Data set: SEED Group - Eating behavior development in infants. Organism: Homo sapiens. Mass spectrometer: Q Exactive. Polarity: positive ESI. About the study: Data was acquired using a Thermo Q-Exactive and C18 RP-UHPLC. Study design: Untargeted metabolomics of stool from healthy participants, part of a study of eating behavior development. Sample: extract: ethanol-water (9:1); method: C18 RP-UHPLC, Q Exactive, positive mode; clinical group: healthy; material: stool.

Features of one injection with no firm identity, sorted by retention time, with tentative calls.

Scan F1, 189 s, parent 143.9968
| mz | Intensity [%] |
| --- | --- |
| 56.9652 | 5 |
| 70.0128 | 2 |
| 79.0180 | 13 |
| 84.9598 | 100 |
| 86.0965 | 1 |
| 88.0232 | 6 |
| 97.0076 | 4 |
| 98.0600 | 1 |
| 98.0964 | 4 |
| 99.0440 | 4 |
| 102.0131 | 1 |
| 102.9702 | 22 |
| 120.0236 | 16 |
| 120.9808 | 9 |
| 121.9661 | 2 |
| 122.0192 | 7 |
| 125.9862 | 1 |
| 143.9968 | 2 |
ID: Likely inorganic or metal-containing ion. (p = 0.80)

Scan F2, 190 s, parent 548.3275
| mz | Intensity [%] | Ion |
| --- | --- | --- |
| 73.0287 | 100 | C3H5O2+ |
| 73.0650 | 2 |  |
| 74.0319 | 1 |  |
| 87.0441 | 7 | C4H7O2+ |
| 89.0598 | 75 | C4H9O2+ |
| 90.0630 | 1 |  |
| 107.0704 | 1 |  |
| 117.0547 | 4 |  |
| 117.0912 | 2 |  |
| 131.0704 | 2 |  |
| 133.0860 | 42 |  |
| 134.0895 | 2 |  |
| 161.0807 | 2 |  |
| 175.0962 | 1 |  |
| 177.1122 | 12 | C8H17O4+ |
| 205.1071 | 6 | C9H17O5+ |
| 221.1386 | 2 |  |
| 503.3067 | 2 |  |
ID: Likely formula C23H46O13 ([M+NH4]+, ion C23H50NO13+). Likely class: Carboxylic acids and derivatives. (p = 0.88).
Ranked candidates for C23H46O13 [M+NH4]+: O=COCCOCCOCCOCCOCCOCCOCCOCCOCCOCCOCCO (in silico) 0.20 | not listed 0.80

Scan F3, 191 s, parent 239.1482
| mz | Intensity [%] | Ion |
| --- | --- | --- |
| 56.9653 | 3 |  |
| 84.9597 | 15 |  |
| 89.0598 | 100 | C4H9O2+ (C6H14O4 lost) |
| 90.0631 | 2 |  |
| 102.9702 | 2 |  |
| 107.0703 | 2 |  |
| 125.0212 | 4 |  |
| 133.0860 | 35 |  |
| 151.0964 | 2 |  |
| 165.0887 | 30 |  |
| 175.0277 | 8 |  |
| 177.1126 | 4 |  |
| 193.0385 | 3 |  |
| 198.0009 | 9 |  |
| 216.0122 | 10 |  |
| 216.9505 | 5 |  |
| 234.9612 | 9 |  |
| 239.1491 | 4 | C10H23O6+ (precursor) |
ID: [M+H]+ of C10H22O6, probably pentaethylene glycol, OCCOCCOCCOCCOCCO. (p = 0.85).
Ranked candidates for C10H22O6 [M+H]+: pentaethylene glycol, OCCOCCOCCOCCOCCO 0.85 | not listed 0.15

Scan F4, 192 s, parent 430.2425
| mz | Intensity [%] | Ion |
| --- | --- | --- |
| 81.0700 | 9 | C6H9+ |
| 84.0809 | 7 | C5H10N+ tetrahydropyridinium (piperidine type) |
| 87.0442 | 4 |  |
| 89.0597 | 9 | C4H9O2+ |
| 95.0854 | 2 |  |
| 99.0440 | 6 | C5H7O2+ |
| 102.0913 | 8 | C5H12NO+ |
| 115.0390 | 12 | C5H7O3+ |
| 123.1168 | 26 | C9H15+ |
| 133.0858 | 5 |  |
| 159.0653 | 29 | C7H11O4+ |
| 176.0918 | 4 | C7H14NO4+ |
| 216.1233 | 100 | C10H18NO4+ |
| 217.1265 | 5 |  |
| 242.1389 | 4 | C12H20NO4+ (C9H16O4 lost) |
| 361.0613 | 1 |  |
| 362.1909 | 2 |  |
| 430.2436 | 23 | C21H36NO8+ (precursor) |
ID: [M+H]+ of C21H35NO8, probably COC(=O)CCC(=O)OCCN1C(C)(C)CC(OC(=O)CCC(=O)OC)CC1(C)C. Likely class: Carboxylic acids and derivatives. (p = 0.77).
Ranked candidates for C21H35NO8 [M+H]+: COC(=O)CCC(=O)OCCN1C(C)(C)CC(OC(=O)CCC(=O)OC)CC1(C)C 0.77 | not listed 0.23

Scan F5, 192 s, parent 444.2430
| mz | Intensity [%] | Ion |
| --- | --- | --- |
| 59.0496 | 4 |  |
| 73.0287 | 100 | C3H5O2+ |
| 87.0442 | 7 | C4H7O2+ |
| 89.0598 | 60 | C4H9O2+ |
| 103.0389 | 13 | C4H7O3+ |
| 103.0752 | 1 |  |
| 113.0594 | 1 |  |
| 117.0546 | 4 | C5H9O3+ |
| 127.0751 | 3 |  |
| 131.0703 | 13 | C6H11O3+ |
| 133.0859 | 38 |  |
| 175.0970 | 1 |  |
| 177.1122 | 10 | C8H17O4+ |
| 205.1076 | 6 | C9H17O5+ |
| 327.2009 | 1 |  |
| 371.2288 | 8 | C16H35O9+ (C2H3NO2 lost) |
| 399.2204 | 3 |  |
| 421.2183 | 1 |  |
ID: Ion formula probably C18H38NO11+. (p = 0.54)

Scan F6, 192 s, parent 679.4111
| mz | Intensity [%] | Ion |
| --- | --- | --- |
| 73.0651 | 2 |  |
| 87.0441 | 20 | C4H7O2+ |
| 89.0597 | 100 | C4H9O2+ |
| 90.0631 | 2 |  |
| 103.0389 | 2 |  |
| 107.0703 | 2 |  |
| 117.0909 | 2 |  |
| 131.0703 | 5 | C6H11O3+ |
| 133.0859 | 53 |  |
| 134.0891 | 1 |  |
| 175.0963 | 2 |  |
| 177.1122 | 11 | C8H17O4+ |
| 447.3472 | 3 |  |
ID: [M+H]+ of C30H62O16, probably HO-PEG15-OH, OCCOCCOCCOCCOCCOCCOCCOCCOCCOCCOCCOCCOCCOCCOCCO. Likely class: Organooxygen compounds. (p = 0.86).
Ranked candidates for C30H62O16 [M+H]+: HO-PEG15-OH, OCCOCCOCCOCCOCCOCCOCCOCCOCCOCCOCCOCCOCCOCCOCCO 0.86 | not listed 0.14

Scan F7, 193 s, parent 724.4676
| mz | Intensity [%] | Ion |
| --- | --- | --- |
| 59.0496 | 2 |  |
| 73.0286 | 3 |  |
| 73.0651 | 3 |  |
| 87.0441 | 24 | C4H7O2+ |
| 89.0598 | 100 | C4H9O2+ |
| 90.0629 | 2 |  |
| 103.0390 | 56 | C4H7O3+ |
| 107.0703 | 3 |  |
| 131.0703 | 5 | C6H11O3+ |
| 133.0859 | 62 |  |
| 134.0891 | 2 |  |
| 147.0654 | 8 | C6H11O4+ |
| 161.0445 | 8 | C6H9O5+ |
| 175.0967 | 3 |  |
| 177.1122 | 14 | C8H17O4+ |
| 191.0916 | 5 | C8H15O5+ |
| 205.0705 | 3 |  |
| 447.3481 | 3 |  |
ID: Ion formula probably C32H70NO16+. (p = 0.59).
Ranked candidates for C32H66O16 [M+NH4]+: OCCOCCOCCOCCOCCOCCOCCOCCCCOCCOCCOCCOCCOCCOCCOCCO (in silico) 0.11 | CCOCCOCCOCCOCCOCCOCCOCCOCCOCCOCCOCCOCCOCCOCCOCCO 0.04 | not listed 0.85

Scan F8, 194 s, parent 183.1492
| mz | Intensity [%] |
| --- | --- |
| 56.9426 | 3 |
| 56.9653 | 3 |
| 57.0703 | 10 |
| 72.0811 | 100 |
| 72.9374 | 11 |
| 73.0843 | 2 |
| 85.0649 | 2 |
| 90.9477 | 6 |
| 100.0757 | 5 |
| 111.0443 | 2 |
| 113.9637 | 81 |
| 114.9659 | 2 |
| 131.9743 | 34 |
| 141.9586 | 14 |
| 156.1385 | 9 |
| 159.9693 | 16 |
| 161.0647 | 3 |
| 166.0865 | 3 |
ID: Likely formula C10H18N2O ([M+H]+, ion C10H19N2O+). Much of the strong signal is not assigned to this ion.

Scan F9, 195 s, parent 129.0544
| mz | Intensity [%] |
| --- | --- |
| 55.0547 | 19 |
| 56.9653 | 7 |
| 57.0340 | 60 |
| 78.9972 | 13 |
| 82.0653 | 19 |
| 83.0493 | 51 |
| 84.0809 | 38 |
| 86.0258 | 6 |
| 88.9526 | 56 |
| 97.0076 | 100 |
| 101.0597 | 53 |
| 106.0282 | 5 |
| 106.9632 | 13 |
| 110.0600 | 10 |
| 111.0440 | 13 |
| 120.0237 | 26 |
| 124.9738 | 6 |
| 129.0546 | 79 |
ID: Precursor loses H2O to 111.0440, CO to 101.0597, CH2O2 to 83.0493, C2H2O3 to 55.0547. Low-mass fragments fit 111.0440 C6H7O2+, 101.0597 C5H9O2+, 83.0493 C5H7O+, 57.0340 C3H5O+, 55.0547 C4H7+.

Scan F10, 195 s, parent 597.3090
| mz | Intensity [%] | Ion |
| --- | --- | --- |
| 73.0287 | 1 |  |
| 73.0651 | 1 | C4H9O+ |
| 87.0443 | 3 | C4H7O2+ |
| 89.0598 | 23 | C4H9O2+ |
| 125.0000 | 4 |  |
| 131.0705 | 1 |  |
| 133.0860 | 9 |  |
| 151.0162 | 1 |  |
| 166.0897 | 1 |  |
| 169.0265 | 2 |  |
| 174.0728 | 1 |  |
| 177.1124 | 2 | C8H17O4+ |
| 196.0854 | 1 |  |
| 210.1180 | 1 |  |
| 237.0518 | 1 |  |
| 353.1122 | 1 |  |
| 551.3039 | 2 | C24H48NaO12+ (CH2O2 lost) |
| 597.3097 | 100 | C25H50NaO14+ (precursor) |
ID: Likely formula C25H50O14 ([M+Na]+, ion C25H50NaO14+). Another ion of the same compound would help confirm this. (p = 0.87)

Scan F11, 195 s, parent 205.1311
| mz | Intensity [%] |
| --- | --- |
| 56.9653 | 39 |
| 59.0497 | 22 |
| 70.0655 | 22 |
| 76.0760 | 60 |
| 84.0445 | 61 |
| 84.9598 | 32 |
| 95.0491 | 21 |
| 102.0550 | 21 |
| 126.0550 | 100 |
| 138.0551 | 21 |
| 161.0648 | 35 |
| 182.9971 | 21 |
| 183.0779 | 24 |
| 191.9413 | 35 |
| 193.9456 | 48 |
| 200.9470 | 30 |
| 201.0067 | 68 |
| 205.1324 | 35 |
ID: Ion formula probably C10H18N2NaO+. A better scan would help confirm this. Much of the strong signal is not assigned to this ion.

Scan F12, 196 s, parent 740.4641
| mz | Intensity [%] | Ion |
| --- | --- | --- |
| 73.0650 | 2 |  |
| 87.0441 | 18 | C4H7O2+ |
| 89.0598 | 100 | C4H9O2+ |
| 90.0630 | 2 |  |
| 107.0703 | 1 |  |
| 117.0910 | 2 |  |
| 131.0703 | 5 | C6H11O3+ |
| 133.0860 | 54 |  |
| 134.0891 | 2 |  |
| 175.0966 | 3 |  |
| 177.1122 | 13 | C8H17O4+ |
| 221.1382 | 2 |  |
| 447.3451 | 1 |  |
ID: [M+NH4]+ of C32H66O17, probably HO-PEG16-OH, OCCOCCOCCOCCOCCOCCOCCOCCOCCOCCOCCOCCOCCOCCOCCOCCO. Likely class: Organooxygen compounds. (p = 0.84).
Ranked candidates for C32H66O17 [M+NH4]+: HO-PEG16-OH, OCCOCCOCCOCCOCCOCCOCCOCCOCCOCCOCCOCCOCCOCCOCCOCCO 0.84 | not listed 0.16

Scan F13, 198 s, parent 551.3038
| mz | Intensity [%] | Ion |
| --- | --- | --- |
| 59.0497 | 1 |  |
| 73.0286 | 2 | C3H5O2+ |
| 73.0651 | 1 | C4H9O+ |
| 87.0441 | 10 | C4H7O2+ |
| 88.0476 | 2 |  |
| 89.0598 | 24 | C4H9O2+ |
| 90.0630 | 3 |  |
| 91.0543 | 3 | C7H7+ |
| 105.0701 | 3 | C8H9+ |
| 131.0700 | 1 | C6H11O3+ |
| 131.0855 | 1 | C10H11+ |
| 133.0862 | 12 |  |
| 175.0962 | 1 | C8H15O4+ |
| 177.1122 | 2 | C8H17O4+ |
| 265.1117 | 1 |  |
| 346.9603 | 1 |  |
| 494.7726 | 4 |  |
| 551.3046 | 100 | C24H48NaO12+ (precursor) |
ID: Likely formula C24H48O12 ([M+Na]+, ion C24H48NaO12+). Another ion of the same compound would help confirm this. (p = 0.82)

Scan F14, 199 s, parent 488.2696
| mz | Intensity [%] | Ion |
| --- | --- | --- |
| 59.0495 | 3 |  |
| 73.0287 | 100 | C3H5O2+ |
| 73.0649 | 1 |  |
| 87.0441 | 8 | C4H7O2+ |
| 89.0598 | 49 | C4H9O2+ |
| 103.0390 | 4 | C4H7O3+ |
| 117.0545 | 3 |  |
| 131.0702 | 5 | C6H11O3+ |
| 133.0859 | 30 |  |
| 177.1123 | 9 | C8H17O4+ |
| 205.1073 | 6 | C9H17O5+ |
| 350.8782 | 1 |  |
| 368.8860 | 3 |  |
| 415.2536 | 3 |  |
| 428.8538 | 14 |  |
| 429.8550 | 2 |  |
| 446.8646 | 4 |  |
| 488.2642 | 1 |  |
ID: Ion formula probably C20H42NO12+. (p = 0.59).
Ranked candidates for C20H38O12 [M+NH4]+: O=COCCOCCOCCOCCOCCOCCOCCOCCOCCOC=O (in silico) 0.12 | O=C(O)CCOCCOCCOCCOCCOCCOCCOCCOCCC(=O)O 0.07 | not listed 0.81

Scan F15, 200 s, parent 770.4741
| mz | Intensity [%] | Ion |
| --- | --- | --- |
| 59.0496 | 10 | C3H7O+ |
| 87.0441 | 88 | C4H7O2+ |
| 88.0474 | 2 |  |
| 89.0597 | 100 | C4H9O2+ |
| 90.0628 | 5 |  |
| 103.0389 | 8 | C4H7O3+ |
| 103.0753 | 9 | C5H11O2+ |
| 107.0701 | 2 |  |
| 113.0596 | 4 | C6H9O2+ |
| 121.0859 | 2 |  |
| 131.0703 | 28 | C6H11O3+ |
| 133.0859 | 57 |  |
| 134.0889 | 3 |  |
| 147.1017 | 4 |  |
| 175.0967 | 15 | C8H15O4+ |
| 177.1124 | 15 | C8H17O4+ |
| 219.1226 | 3 |  |
| 447.3471 | 5 |  |
ID: Ion formula probably C33H72NO18+. (p = 0.62)

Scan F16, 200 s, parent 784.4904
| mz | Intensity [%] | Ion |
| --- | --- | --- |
| 73.0287 | 1 |  |
| 73.0650 | 3 |  |
| 87.0441 | 21 | C4H7O2+ |
| 89.0597 | 100 | C4H9O2+ |
| 90.0630 | 2 |  |
| 107.0703 | 1 |  |
| 113.0596 | 1 |  |
| 117.0911 | 3 |  |
| 131.0703 | 5 | C6H11O3+ |
| 133.0859 | 56 |  |
| 134.0893 | 2 |  |
| 175.0964 | 3 |  |
| 177.1121 | 13 | C8H17O4+ |
| 221.1389 | 2 |  |
| 447.3478 | 1 |  |
ID: [M+NH4]+ of C34H70O18, probably HO-PEG17-OH, OCCOCCOCCOCCOCCOCCOCCOCCOCCOCCOCCOCCOCCOCCOCCOCCOCCO. Likely class: Organooxygen compounds. (p = 0.87).
Ranked candidates for C34H70O18 [M+NH4]+: HO-PEG17-OH, OCCOCCOCCOCCOCCOCCOCCOCCOCCOCCOCCOCCOCCOCCOCCOCCOCCO 0.87 | not listed 0.13

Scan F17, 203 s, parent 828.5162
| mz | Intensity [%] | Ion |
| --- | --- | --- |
| 73.0287 | 1 |  |
| 73.0650 | 2 |  |
| 87.0441 | 21 | C4H7O2+ |
| 89.0597 | 100 | C4H9O2+ |
| 90.0630 | 2 |  |
| 107.0702 | 1 |  |
| 117.0909 | 3 |  |
| 131.0703 | 5 | C6H11O3+ |
| 133.0859 | 54 |  |
| 134.0891 | 1 |  |
| 175.0965 | 3 |  |
| 177.1121 | 12 | C8H17O4+ |
| 221.1385 | 2 |  |
| 447.3470 | 2 |  |
ID: [M+NH4]+ of C36H74O19, probably OCCOCCOCCOCCOCCOCCOCCOCCOCCOCCOCCOCCOCCOCCOCCOCCOCCOCCO. Likely class: Organooxygen compounds. (p = 0.70).
Ranked candidates for C36H74O19 [M+NH4]+: OCCOCCOCCOCCOCCOCCOCCOCCOCCOCCOCCOCCOCCOCCOCCOCCOCCOCCO 0.70 | not listed 0.30

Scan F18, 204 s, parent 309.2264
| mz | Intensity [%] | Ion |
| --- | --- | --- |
| 57.0340 | 6 | C3H5O+ |
| 59.0496 | 100 | C3H7O+ |
| 73.0284 | 3 |  |
| 81.0700 | 2 |  |
| 84.0809 | 4 |  |
| 89.0598 | 5 | C4H9O2+ |
| 91.0542 | 3 |  |
| 93.0698 | 5 | C7H9+ |
| 95.0854 | 3 |  |
| 117.0909 | 17 | C6H13O2+ (C9H20O4 lost) |
| 128.0707 | 4 |  |
| 175.1332 | 3 |  |
| 185.1172 | 7 |  |
| 249.1102 | 3 |  |
| 258.9373 | 7 |  |
| 268.9213 | 9 |  |
| 286.9320 | 40 |  |
| 304.9428 | 2 |  |
ID: Likely formula C15H32O6 ([M+H]+, ion C15H33O6+). Likely class: Organooxygen compounds. (p = 0.78).
Ranked candidates for C15H32O6 [M+H]+: PPG (5), CC(O)COC(C)COC(C)COC(C)COC(C)CO 0.26 | not listed 0.74

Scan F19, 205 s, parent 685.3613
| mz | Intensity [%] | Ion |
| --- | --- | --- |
| 67.0158 | 2 | C2H4NaO+ |
| 87.0442 | 11 | C4H7O2+ |
| 89.0597 | 30 | C4H9O2+ |
| 97.1032 | 2 |  |
| 133.0858 | 18 |  |
| 177.1120 | 4 | C8H17O4+ |
| 188.1031 | 3 |  |
| 251.0638 | 2 |  |
| 327.9411 | 2 |  |
| 426.8380 | 2 |  |
| 435.7398 | 2 |  |
| 685.3620 | 100 | C29H58NaO16+ (precursor) |
ID: Likely formula C29H58O16 ([M+Na]+, ion C29H58NaO16+). Likely class: Carboxylic acids and derivatives. Another ion of the same compound would help confirm this. (p = 0.78)

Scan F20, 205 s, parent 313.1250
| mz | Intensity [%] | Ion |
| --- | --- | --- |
| 70.0655 | 2 | C4H8N+ |
| 81.0703 | 3 | C6H9+ |
| 84.0809 | 5 | C5H10N+ |
| 84.9599 | 7 |  |
| 86.0967 | 2 | C5H12N+ |
| 87.0443 | 6 | C4H7O2+ |
| 89.0599 | 4 | C4H9O2+ |
| 93.0698 | 12 | C7H9+ |
| 111.0807 | 4 | C7H11O+ |
| 139.0368 | 5 | C3H11N2S2+ (C8H14O4 lost) |
| 192.9107 | 4 |  |
| 204.0440 | 4 |  |
| 227.1045 | 4 |  |
| 248.8998 | 9 |  |
| 249.1168 | 9 |  |
| 253.1045 | 20 | C9H21N2O2S2+ (C2H4O2 lost) |
| 266.9112 | 5 |  |
| 313.1252 | 100 | C11H25N2O4S2+ (precursor) |
ID: Ion formula probably C11H25N2O4S2+. Another ion of the same compound would help confirm this. (p = 0.85)

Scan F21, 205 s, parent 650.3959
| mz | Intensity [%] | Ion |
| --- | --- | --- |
| 73.0650 | 1 |  |
| 87.0441 | 100 | C4H7O2+ |
| 88.0475 | 2 |  |
| 89.0597 | 27 | C4H9O2+ |
| 131.0703 | 4 | C6H11O3+ |
| 133.0860 | 15 |  |
| 177.1122 | 4 |  |
| 219.1229 | 2 |  |
ID: [M+NH4]+ of C28H56O15, probably CC(=O)OCCOCCOCCOCCOCCOCCOCCOCCOCCOCCOCCOCCOCCO. Likely class: Carboxylic acids and derivatives. (p = 0.75).
Ranked candidates for C28H56O15 [M+NH4]+: CC(=O)OCCOCCOCCOCCOCCOCCOCCOCCOCCOCCOCCOCCOCCO 0.75 | not listed 0.25

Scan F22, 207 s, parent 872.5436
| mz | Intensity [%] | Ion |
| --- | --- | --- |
| 59.0497 | 1 |  |
| 73.0287 | 2 |  |
| 73.0650 | 4 |  |
| 87.0441 | 25 | C4H7O2+ |
| 89.0597 | 100 | C4H9O2+ |
| 90.0630 | 2 |  |
| 103.0389 | 1 |  |
| 107.0703 | 2 |  |
| 113.0596 | 2 |  |
| 117.0910 | 2 |  |
| 131.0703 | 6 | C6H11O3+ |
| 133.0859 | 55 |  |
| 134.0890 | 1 |  |
| 175.0966 | 4 |  |
| 177.1121 | 13 | C8H17O4+ |
| 221.1394 | 2 |  |
| 447.3469 | 3 |  |
| 448.3501 | 1 |  |
ID: [M+NH4]+ of C38H78O20, probably OCCOCCOCCOCCOCCOCCOCCOCCOCCOCCOCCOCCOCCOCCOCCOCCOCCOCCOCCO. Likely class: Organooxygen compounds. (p = 0.73).
Ranked candidates for C38H78O20 [M+NH4]+: OCCOCCOCCOCCOCCOCCOCCOCCOCCOCCOCCOCCOCCOCCOCCOCCOCCOCCOCCO 0.73 | not listed 0.27

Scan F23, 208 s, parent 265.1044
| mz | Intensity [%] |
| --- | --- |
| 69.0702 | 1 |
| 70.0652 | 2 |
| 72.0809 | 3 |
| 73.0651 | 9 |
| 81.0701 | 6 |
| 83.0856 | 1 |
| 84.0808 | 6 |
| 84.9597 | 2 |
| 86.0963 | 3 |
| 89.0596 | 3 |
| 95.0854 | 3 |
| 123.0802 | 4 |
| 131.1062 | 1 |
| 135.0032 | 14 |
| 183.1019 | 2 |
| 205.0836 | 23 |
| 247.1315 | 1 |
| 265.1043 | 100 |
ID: Precursor loses C2H4O2 to 205.0836. Low-mass fragments fit 123.0802 C8H11O+, 95.0854 C7H11+, 89.0596 C4H9O2+, 86.0963 C5H12N+, 84.0808 C5H10N+, 83.0856 C6H11+, 81.0701 C6H9+, 73.0651 C4H9O+, 72.0809 C4H10N+, 70.0652 C4H8N+, 69.0702 C5H9+.

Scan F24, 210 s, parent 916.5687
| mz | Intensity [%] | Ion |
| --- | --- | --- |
| 73.0285 | 2 |  |
| 73.0650 | 3 |  |
| 87.0441 | 26 | C4H7O2+ |
| 89.0597 | 100 | C4H9O2+ |
| 90.0631 | 2 |  |
| 107.0703 | 3 |  |
| 113.0597 | 2 |  |
| 117.0912 | 3 |  |
| 131.0703 | 6 | C6H11O3+ |
| 133.0859 | 54 |  |
| 134.0892 | 1 |  |
| 175.0964 | 3 |  |
| 177.1121 | 13 | C8H17O4+ |
| 221.1388 | 1 |  |
| 447.3463 | 3 |  |
| 448.3521 | 1 |  |
ID: [M+NH4]+ of C40H82O21, probably OCCOCCOCCOCCOCCOCCOCCOCCOCCOCCOCCOCCOCCOCCOCCOCCOCCOCCOCCOCCO. (p = 0.77).
Ranked candidates for C40H82O21 [M+NH4]+: OCCOCCOCCOCCOCCOCCOCCOCCOCCOCCOCCOCCOCCOCCOCCOCCOCCOCCOCCOCCO 0.77 | not listed 0.23

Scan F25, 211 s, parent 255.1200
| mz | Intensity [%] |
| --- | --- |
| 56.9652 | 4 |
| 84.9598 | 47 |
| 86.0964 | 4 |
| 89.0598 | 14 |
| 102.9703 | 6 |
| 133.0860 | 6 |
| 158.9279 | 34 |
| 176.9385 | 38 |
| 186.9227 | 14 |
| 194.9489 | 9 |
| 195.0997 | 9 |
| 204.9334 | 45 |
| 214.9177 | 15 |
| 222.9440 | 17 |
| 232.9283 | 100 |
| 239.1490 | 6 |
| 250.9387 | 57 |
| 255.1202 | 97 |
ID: Likely inorganic or metal-containing ion. (p = 0.80)
